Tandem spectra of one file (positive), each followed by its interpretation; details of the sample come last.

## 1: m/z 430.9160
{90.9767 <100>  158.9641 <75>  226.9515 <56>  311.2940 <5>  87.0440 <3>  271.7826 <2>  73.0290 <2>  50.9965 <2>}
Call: Likely salt cluster ion: C6H6O12Na7+. RT 197 s.

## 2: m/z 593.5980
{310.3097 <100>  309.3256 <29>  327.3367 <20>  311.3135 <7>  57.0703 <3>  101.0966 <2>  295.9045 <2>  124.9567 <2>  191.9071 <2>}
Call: [M+H]+ of C38H76N2O2; probably CCCCCCCCCCCCCCCCCC(=O)NCCNC(=O)CCCCCCCCCCCCCCCCC or a near isomer. RT 205 s.
Peak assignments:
  327.3367 C20H43N2O+
  310.3097 C20H40NO+
  309.3256 C20H41N2+
Structure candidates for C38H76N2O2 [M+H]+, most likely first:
  CCCCCCCCCCCCCCCCCC(=O)NCCNC(=O)CCCCCCCCCCCCCCCCC: 75%
  not listed: 25%

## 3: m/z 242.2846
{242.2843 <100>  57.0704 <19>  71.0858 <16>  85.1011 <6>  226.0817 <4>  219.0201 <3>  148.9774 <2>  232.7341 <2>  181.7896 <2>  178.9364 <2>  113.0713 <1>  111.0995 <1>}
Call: Ion formula C16H36N+; adduct and structure open. Likely class: Organonitrogen compounds. This scan alone may not settle the call. RT 180 s.
Peak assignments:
  242.2843 C16H36N+ (precursor)
  85.1011 C6H13+
  71.0858 C5H11+
  57.0704 C4H9+

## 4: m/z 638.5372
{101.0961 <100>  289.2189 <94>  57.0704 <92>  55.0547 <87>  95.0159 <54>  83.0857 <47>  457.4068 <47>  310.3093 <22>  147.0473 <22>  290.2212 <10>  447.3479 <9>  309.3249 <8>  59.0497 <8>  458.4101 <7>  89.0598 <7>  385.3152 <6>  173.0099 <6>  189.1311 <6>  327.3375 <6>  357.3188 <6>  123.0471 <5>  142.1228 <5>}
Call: Not annotated. RT 192 s.

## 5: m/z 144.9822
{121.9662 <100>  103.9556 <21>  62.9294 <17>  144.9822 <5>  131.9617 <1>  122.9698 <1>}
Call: Reads as inorganic or metal-containing ion. RT 181 s.

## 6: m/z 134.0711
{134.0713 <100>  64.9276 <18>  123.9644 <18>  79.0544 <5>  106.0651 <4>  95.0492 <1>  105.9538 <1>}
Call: Ion formula C7H8N3+; adduct and structure open. RT 208 s.

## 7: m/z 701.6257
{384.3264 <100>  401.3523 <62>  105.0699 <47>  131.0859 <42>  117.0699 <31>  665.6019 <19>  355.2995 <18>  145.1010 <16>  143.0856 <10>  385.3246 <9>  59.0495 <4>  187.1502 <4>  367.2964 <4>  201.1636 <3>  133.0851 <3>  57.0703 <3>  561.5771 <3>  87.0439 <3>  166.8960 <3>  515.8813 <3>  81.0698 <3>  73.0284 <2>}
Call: Neutral losses: 2 H2O to 665.6019. RT 179 s.

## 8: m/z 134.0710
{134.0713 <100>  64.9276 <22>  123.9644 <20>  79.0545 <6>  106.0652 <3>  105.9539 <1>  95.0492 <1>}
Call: Ion formula C7H8N3+; adduct and structure open. RT 184 s.

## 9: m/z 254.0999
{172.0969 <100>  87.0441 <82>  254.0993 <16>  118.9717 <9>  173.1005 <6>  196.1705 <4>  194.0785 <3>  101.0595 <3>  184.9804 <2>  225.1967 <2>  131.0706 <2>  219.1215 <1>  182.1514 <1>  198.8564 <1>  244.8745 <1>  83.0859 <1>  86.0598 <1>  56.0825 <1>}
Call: Tentatively 2-[acetyl(2-acetyloxyethyl)amino]ethyl acetate, CC(=O)OCCN(CCOC(C)=O)C(C)=O (C10H17NO5, [M+Na]+). RT 194 s.
Peak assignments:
  254.0993 C10H17NNaO5+ (precursor)
  172.0969 C8H14NO3+
  87.0441 C4H7O2+
Structure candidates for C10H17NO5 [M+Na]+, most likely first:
  2-[acetyl(2-acetyloxyethyl)amino]ethyl acetate, CC(=O)OCCN(CCOC(C)=O)C(C)=O: 64%
  not listed: 36%

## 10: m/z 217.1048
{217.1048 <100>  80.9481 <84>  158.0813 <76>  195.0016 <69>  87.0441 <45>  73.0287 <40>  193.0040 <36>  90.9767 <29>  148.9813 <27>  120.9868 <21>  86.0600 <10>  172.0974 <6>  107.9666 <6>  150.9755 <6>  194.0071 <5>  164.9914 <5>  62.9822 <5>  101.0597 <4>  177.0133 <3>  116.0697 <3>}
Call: Not annotated. RT 188 s.

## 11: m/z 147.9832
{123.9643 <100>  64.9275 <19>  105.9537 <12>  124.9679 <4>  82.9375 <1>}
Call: Reads as inorganic or metal-containing ion. RT 209 s.

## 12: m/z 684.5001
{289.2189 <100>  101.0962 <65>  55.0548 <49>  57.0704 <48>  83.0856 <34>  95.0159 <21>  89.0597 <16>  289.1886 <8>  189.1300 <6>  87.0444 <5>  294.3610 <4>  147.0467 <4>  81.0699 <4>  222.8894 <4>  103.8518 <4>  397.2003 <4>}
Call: Not annotated. RT 181 s.

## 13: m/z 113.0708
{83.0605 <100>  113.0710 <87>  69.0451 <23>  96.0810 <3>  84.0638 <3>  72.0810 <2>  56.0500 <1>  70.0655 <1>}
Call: Ion C5H9N2O+, likely [M+H]+ of C5H8N2O; structure open. RT 187 s.
Peak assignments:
  113.0710 C5H9N2O+ (precursor)
  83.0605 C4H7N2+
  69.0451 C3H5N2+

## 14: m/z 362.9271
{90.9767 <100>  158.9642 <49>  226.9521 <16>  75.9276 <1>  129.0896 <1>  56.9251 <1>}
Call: Likely salt cluster ion: C5H5O10Na6+. RT 195 s.

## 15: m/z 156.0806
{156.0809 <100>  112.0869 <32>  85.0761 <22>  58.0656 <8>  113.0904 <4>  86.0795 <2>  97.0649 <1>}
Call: Ion formula probably C11H10N+. May be an in-source fragment. RT 184 s.

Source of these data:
Instrument: Q Exactive
Sample metadata: run type: blank
Data set: SEED - Fpr1
